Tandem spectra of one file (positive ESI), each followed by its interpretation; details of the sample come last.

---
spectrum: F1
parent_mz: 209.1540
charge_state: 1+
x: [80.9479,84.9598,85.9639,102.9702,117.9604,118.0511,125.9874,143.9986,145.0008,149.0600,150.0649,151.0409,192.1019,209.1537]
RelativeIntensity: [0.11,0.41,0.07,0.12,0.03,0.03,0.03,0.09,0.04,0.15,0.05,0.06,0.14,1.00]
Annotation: Tentative composition C13H21O2+. This spectrum alone may not be enough to confirm it. RT 296 s.

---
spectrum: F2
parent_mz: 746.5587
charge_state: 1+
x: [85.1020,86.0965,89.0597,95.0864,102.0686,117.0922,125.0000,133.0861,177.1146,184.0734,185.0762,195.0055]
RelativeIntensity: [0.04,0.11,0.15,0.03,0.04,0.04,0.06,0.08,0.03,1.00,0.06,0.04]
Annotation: No annotation. RT 328 s.

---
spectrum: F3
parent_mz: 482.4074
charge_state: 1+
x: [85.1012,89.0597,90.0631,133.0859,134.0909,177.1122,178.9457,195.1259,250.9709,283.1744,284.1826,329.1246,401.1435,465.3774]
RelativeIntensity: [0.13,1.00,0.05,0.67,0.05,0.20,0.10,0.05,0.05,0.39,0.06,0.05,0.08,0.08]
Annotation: Ion C25H56NO7+, likely [M+NH4]+ of C25H52O7; structure open. Class: Organooxygen compounds. (p = 0.86). RT 334 s.
Ranked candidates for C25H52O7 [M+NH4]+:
- CCCCCCCCCCCCCOCCOCCOCCOCCOCCOCCO 0.27
- CCCCCCCCCCCC(C)OCCOCCOCCOCCOCCOCCO (in silico) 0.08
- none of these 0.65
Annotated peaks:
- m/z 85.1012 C6H13+
- m/z 283.1744 C12H27O7+
- m/z 465.3774 C25H53O7+ (loss of NH3)

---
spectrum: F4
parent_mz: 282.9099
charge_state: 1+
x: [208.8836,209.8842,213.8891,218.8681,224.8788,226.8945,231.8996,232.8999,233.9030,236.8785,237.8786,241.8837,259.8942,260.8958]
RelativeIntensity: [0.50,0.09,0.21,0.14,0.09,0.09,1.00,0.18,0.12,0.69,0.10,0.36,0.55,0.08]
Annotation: Reads as inorganic or metal-containing ion. (p = 0.80). RT 338 s.

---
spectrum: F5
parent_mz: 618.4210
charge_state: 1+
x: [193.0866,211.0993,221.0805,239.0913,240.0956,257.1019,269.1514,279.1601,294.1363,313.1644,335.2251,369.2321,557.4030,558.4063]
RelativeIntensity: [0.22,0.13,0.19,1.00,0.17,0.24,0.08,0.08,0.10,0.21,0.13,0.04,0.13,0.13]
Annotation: Ion C32H60NO10+, likely [M+NH4]+ of C32H56O10; structure open. This scan alone may not settle the call. (p = 0.71). RT 347 s.
Annotated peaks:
- m/z 193.0866 C11H13O3+
- m/z 211.0993 C14H13NO+•
- m/z 221.0805 C12H13O4+
- m/z 239.0913 C12H15O5+
- m/z 257.1019 C12H17O6+
- m/z 279.1601 C16H23O4+
- m/z 313.1644 C16H25O6+
- m/z 335.2251 C23H29NO+•
- m/z 557.4030 C31H57O8+ (loss of CH3NO2)

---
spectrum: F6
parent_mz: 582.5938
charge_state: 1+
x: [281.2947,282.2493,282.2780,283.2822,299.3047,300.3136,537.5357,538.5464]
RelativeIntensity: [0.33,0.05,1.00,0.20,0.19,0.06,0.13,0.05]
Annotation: [M+NH4]+ of C36H72N2O2; probably N-[2-(hexadecanoylamino)ethyl]octadecanamide, CCCCCCCCCCCCCCCCCC(=O)NCCNC(=O)CCCCCCCCCCCCCCC or a near isomer. (p = 0.71). RT 383 s.
Ranked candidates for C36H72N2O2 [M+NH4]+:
- N-[2-(hexadecanoylamino)ethyl]octadecanamide, CCCCCCCCCCCCCCCCCC(=O)NCCNC(=O)CCCCCCCCCCCCCCC 0.71
- none of these 0.29
Annotated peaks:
- m/z 281.2947 C18H37N2+
- m/z 282.2780 C18H36NO+
- m/z 299.3047 C18H39N2O+
- m/z 537.5357 C34H69N2O2+ (loss of C2H7N)

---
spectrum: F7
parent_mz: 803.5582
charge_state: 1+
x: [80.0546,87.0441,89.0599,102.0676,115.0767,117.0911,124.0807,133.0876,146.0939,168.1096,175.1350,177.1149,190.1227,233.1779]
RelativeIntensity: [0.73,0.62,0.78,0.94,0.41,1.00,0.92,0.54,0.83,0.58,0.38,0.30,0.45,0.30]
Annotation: Unknown. RT 410 s.

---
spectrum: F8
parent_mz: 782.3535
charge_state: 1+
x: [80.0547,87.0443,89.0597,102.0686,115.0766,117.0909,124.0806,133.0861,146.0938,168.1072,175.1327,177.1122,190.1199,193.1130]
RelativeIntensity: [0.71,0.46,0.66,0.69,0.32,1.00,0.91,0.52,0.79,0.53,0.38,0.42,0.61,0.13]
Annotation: No annotation. RT 410 s.

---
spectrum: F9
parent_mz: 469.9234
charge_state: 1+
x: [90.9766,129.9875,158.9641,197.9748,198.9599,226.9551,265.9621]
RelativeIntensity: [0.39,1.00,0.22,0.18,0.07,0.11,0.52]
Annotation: Reads as inorganic or metal-containing ion. (p = 0.80). RT 416 s.

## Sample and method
Source: Zea mays with Bacillus subtilis
Instrument: Q-Exactive
Preparation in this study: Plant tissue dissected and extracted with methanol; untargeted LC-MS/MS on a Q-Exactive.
Material: corn plant tissue
Extract: methanol
Treatment: Bacillus subtilis inoculation
Dataset: Corn-Bacillus Interaction V
